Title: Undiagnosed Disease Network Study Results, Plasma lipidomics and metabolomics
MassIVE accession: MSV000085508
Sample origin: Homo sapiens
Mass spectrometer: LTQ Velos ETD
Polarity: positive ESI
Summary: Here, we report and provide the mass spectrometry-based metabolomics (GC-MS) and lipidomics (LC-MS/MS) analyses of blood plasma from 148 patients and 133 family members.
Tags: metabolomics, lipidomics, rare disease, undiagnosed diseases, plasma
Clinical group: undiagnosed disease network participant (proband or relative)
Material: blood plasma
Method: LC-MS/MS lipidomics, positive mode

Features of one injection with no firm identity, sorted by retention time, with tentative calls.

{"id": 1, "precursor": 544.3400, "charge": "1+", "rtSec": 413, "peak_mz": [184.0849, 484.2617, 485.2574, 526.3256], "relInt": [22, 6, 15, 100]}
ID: Tentative composition C28H51NO7P+. A better scan would help confirm this.

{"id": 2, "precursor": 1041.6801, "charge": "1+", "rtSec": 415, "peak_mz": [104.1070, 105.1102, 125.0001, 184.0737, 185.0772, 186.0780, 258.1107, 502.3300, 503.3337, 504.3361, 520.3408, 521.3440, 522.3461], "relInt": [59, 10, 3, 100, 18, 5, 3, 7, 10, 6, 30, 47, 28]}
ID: Tentative composition C52H101N2O14P2+. The selected precursor is its M+2 isotope peak. (p = 0.76)

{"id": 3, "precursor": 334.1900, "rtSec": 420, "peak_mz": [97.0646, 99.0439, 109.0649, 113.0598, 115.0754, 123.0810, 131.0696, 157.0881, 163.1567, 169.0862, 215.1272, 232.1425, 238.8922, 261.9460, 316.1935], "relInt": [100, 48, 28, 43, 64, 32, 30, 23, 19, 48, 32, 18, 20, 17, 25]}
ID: Fragments with one fitting formula: 123.0810 C8H11O+, 115.0754 C6H11O2+, 113.0598 C6H9O2+, 109.0649 C7H9O+, 99.0439 C5H7O2+. Formula: undetermined. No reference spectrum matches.

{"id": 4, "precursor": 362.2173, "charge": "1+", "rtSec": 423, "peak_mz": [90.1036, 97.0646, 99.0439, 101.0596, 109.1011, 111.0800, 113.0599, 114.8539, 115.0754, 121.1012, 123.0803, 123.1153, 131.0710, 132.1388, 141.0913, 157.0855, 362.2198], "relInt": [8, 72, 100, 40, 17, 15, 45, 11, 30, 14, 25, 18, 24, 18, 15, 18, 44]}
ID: C17H32NO7+; most likely C17H28O7 as [M+NH4]+. No structure assigned. (p = 0.80).
Peaks:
- 97.0646 C6H9O+
- 99.0439 C5H7O2+
- 101.0596 C5H9O2+
- 109.1011 C8H13+
- 111.0800 C7H11O+
- 113.0599 C6H9O2+
- 115.0754 C6H11O2+
- 121.1012 C9H13+
- 123.0803 C8H11O+
- 131.0710 C6H11O3+
- 141.0913 C8H13O2+
- 157.0855 C8H13O3+
- 362.2198 C17H32NO7+ precursor

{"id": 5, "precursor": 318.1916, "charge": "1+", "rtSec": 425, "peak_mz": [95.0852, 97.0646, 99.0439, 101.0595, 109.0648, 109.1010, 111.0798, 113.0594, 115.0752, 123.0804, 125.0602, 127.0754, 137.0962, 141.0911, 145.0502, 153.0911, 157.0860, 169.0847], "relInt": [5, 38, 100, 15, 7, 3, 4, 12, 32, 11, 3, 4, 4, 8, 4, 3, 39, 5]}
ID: C15H28NO6+; most likely C15H24O6 as [M+NH4]+. No structure assigned. (p = 0.88).
Possible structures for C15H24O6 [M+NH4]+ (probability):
- CC=COC1C(C2COC(C)(C)O2)OC2OC(C)(C)OC21: 0.11
- other: 0.89
Peaks:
- 95.0852 C7H11+
- 97.0646 C6H9O+
- 99.0439 C5H7O2+
- 101.0595 C5H9O2+
- 109.0648 C7H9O+
- 113.0594 C6H9O2+
- 115.0752 C6H11O2+
- 123.0804 C8H11O+
- 127.0754 C7H11O2+
- 137.0962 C9H13O+
- 141.0911 C8H13O2+
- 145.0502 C6H9O4+
- 157.0860 C8H13O3+

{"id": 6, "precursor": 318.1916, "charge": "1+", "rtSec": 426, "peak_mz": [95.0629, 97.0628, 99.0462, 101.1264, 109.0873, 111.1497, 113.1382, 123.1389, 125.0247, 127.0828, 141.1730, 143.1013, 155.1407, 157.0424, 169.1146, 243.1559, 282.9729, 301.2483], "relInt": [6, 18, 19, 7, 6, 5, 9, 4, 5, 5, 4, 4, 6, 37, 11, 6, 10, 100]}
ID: Ion formula C15H28NO6+; adduct and structure open. A better scan would help confirm this. Much of the strong signal is not assigned to this ion.

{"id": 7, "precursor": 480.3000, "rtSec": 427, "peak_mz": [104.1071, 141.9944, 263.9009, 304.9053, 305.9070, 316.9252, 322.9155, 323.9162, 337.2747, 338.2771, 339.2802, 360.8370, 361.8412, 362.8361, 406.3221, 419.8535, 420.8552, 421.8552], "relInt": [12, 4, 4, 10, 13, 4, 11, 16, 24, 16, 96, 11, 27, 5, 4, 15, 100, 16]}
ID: Tentative composition C23H45NO7P+. The selected precursor is its M+2 isotope peak.

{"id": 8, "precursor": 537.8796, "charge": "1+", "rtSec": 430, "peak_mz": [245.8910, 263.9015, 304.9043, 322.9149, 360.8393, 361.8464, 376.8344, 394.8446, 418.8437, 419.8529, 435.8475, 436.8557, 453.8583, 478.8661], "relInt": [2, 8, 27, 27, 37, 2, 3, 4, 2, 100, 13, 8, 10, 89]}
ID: Reads as inorganic or metal-containing ion. (p = 0.80)

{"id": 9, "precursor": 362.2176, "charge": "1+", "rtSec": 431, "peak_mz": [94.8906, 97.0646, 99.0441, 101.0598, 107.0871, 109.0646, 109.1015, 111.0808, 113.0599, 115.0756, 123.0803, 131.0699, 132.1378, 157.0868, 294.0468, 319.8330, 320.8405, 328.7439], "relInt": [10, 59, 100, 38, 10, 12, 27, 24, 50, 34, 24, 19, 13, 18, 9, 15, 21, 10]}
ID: C17H32NO7+; most likely C17H28O7 as [M+NH4]+. No structure assigned. (p = 0.78).
Peaks:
- 97.0646 C6H9O+
- 99.0441 C5H7O2+
- 101.0598 C5H9O2+
- 109.0646 C7H9O+
- 109.1015 C8H13+
- 111.0808 C7H11O+
- 113.0599 C6H9O2+
- 115.0756 C6H11O2+
- 123.0803 C8H11O+
- 131.0699 C6H11O3+
- 157.0868 C8H13O3+

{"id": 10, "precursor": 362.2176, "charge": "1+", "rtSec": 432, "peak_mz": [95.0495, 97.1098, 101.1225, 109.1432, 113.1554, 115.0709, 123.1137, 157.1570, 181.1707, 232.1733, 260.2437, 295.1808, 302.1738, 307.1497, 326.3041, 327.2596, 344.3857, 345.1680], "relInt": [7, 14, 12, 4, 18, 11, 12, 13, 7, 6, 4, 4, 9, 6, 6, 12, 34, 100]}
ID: Ion formula C17H32NO7+; adduct and structure open. A better scan would help confirm this.

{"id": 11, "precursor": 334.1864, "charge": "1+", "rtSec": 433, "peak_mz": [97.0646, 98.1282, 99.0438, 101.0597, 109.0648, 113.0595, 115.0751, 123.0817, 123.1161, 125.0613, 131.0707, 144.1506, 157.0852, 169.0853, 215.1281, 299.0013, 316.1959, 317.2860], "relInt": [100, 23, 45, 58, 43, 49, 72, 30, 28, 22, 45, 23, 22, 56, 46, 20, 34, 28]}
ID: C15H28NO7+; most likely C15H24O7 as [M+NH4]+. No structure assigned. A better scan would help confirm this. (p = 0.75).
Peaks:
- 97.0646 C6H9O+
- 99.0438 C5H7O2+
- 101.0597 C5H9O2+
- 109.0648 C7H9O+
- 113.0595 C6H9O2+
- 115.0751 C6H11O2+
- 123.1161 C9H15+
- 131.0707 C6H11O3+
- 157.0852 C8H13O3+
- 169.0853 C9H13O3+
- 215.1281 C11H19O4+

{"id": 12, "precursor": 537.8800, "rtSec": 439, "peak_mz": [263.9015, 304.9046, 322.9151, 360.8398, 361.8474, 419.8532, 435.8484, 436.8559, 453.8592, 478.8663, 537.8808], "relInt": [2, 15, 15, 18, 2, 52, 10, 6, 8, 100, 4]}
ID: Reads as inorganic or metal-containing ion. (p = 0.80)

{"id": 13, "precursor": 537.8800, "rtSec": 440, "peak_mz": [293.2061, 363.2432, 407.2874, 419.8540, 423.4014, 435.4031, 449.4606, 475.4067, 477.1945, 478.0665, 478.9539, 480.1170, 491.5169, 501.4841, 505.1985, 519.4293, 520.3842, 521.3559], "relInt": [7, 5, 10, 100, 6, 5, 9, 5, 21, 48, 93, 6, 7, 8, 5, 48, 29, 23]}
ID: Reads as inorganic or metal-containing ion. A better scan would help confirm this. (p = 0.78)

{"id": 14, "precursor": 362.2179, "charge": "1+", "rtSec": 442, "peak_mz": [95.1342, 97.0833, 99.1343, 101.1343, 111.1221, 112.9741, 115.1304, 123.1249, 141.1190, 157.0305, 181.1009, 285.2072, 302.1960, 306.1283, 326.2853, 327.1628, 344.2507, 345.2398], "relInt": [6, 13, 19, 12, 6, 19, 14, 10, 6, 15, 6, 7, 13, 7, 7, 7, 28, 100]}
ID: Tentative composition C17H32NO7+. A better scan would help confirm this.

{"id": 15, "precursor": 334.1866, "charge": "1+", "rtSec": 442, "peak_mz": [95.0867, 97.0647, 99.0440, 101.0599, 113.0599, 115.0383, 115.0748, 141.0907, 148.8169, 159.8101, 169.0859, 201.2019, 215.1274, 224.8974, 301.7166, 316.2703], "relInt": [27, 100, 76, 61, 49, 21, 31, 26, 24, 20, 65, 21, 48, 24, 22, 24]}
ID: C15H28NO7+; most likely C15H24O7 as [M+NH4]+. No structure assigned. A better scan would help confirm this. (p = 0.74).
Peaks:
- 97.0647 C6H9O+
- 99.0440 C5H7O2+
- 101.0599 C5H9O2+
- 113.0599 C6H9O2+
- 115.0383 C5H7O3+
- 115.0748 C6H11O2+
- 141.0907 C8H13O2+
- 169.0859 C9H13O3+
- 215.1274 C11H19O4+

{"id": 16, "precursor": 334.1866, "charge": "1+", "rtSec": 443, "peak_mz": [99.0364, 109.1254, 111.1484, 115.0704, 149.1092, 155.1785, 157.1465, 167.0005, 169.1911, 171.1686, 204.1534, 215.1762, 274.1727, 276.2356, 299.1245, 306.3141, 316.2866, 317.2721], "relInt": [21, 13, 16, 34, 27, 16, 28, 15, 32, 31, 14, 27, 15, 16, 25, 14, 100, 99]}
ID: Tentative composition C15H28NO7+. A better scan would help confirm this.

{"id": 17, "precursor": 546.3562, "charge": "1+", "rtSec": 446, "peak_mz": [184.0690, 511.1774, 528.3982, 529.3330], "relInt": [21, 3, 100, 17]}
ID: Ion formula C28H53NO7P+; adduct and structure open. A better scan would help confirm this. Much of the strong signal is not assigned to this ion.

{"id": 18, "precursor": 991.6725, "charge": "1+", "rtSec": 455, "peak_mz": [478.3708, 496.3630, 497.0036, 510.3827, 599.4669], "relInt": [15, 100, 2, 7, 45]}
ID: Ion formula C48H101N2O14P2+; adduct and structure open. A better scan would help confirm this. (p = 0.96).
Peaks:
- 496.3630 C28H50NO6+
- 510.3827 C26H58NO4P2+

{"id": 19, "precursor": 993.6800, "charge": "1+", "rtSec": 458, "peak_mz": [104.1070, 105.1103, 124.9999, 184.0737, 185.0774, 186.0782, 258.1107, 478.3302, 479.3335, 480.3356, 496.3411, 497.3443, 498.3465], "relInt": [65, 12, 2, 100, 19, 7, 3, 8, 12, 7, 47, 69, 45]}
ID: Tentative composition C48H101N2O14P2+. The selected precursor is its M+2 isotope peak. (p = 0.78)

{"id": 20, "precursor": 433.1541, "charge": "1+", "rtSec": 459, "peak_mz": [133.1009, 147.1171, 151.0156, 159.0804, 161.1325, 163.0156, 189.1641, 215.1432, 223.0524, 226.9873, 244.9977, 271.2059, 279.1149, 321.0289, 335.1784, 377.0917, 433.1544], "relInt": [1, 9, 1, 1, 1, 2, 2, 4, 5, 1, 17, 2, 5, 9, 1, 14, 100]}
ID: Neutral losses: C4H8 to 377.0917. Fragments with one fitting formula: 161.1325 C12H17+, 147.1171 C11H15+. Formula candidates: C24H27NaO4P+ (100% of fragment height). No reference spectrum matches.

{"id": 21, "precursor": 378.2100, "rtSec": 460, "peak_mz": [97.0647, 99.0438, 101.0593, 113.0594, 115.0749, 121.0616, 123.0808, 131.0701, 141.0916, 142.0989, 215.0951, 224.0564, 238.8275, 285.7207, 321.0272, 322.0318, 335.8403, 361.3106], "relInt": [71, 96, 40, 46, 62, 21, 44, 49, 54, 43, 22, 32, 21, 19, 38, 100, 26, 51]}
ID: Fragments with one fitting formula: 141.0916 C8H13O2+, 131.0701 C6H11O3+, 123.0808 C8H11O+, 99.0438 C5H7O2+, 97.0647 C6H9O+. Formula: undetermined. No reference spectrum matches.

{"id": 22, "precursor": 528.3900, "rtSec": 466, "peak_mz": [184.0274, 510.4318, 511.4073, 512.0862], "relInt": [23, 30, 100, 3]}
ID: Tentative composition C29H54NO7+. A better scan would help confirm this. Much of the strong signal is not assigned to this ion.

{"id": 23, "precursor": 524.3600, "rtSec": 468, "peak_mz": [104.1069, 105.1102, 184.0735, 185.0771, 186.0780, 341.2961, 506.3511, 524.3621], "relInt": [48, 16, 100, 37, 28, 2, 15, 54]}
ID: Tentative composition C26H53NO7P+. The selected precursor is its M+2 isotope peak. (p = 0.79)

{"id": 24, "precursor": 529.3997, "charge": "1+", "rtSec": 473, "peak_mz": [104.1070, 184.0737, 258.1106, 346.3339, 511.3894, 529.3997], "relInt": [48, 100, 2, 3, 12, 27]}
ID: Neutral losses: H2O to 511.3894. Formula candidates: C32H53N2O4+ (86% of fragment height); C25H58N2O7P+ (100% of fragment height). If right, neutral C32H52N2O4, [M+H]+. Assuming C32H53N2O4+: peaks explained: 511.3894 C32H51N2O3+, 104.1070 C5H14NO+. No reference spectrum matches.

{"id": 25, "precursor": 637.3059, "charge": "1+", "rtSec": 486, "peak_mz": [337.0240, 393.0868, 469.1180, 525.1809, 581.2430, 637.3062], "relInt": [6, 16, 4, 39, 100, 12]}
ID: Tentative composition C33H51O8P2+. Another ion of the same compound would help confirm this. (p = 0.68).
Peaks:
- 337.0240 C11H15O8P2+
- 393.0868 C15H23O8P2+
- 525.1809 C25H35O8P2+
- 581.2430 C29H43O8P2+ loss of C4H8
- 637.3062 C33H51O8P2+ precursor
